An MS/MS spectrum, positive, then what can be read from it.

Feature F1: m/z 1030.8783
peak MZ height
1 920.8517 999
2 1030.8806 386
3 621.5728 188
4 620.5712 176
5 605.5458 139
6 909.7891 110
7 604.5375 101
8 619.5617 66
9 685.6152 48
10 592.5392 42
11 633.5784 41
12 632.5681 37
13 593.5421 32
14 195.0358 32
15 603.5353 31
Ion formula probably C67H116NO6+. Eluted at 10.8 min.
Peaks: 685.6152 C45H81O4+; 909.7891 C59H105O6+; 920.8517 C62H112O4+•; 1030.8806 precursor

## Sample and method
Organism or sample type: Rattus norvegicus
Preparation in this study: Lipid extraction from supraspinatus muscle.
Health: rotator cuff tear
Setting: right shoulder
Time: 60 days after surgery
Material: supraspinatus muscle
Data set: Metabolomics Workbench ST000666 - GNPS - Rat Rotator Cuff Lipidomics
Tags: Metabolomics Workbench, ST000666, MS analysis
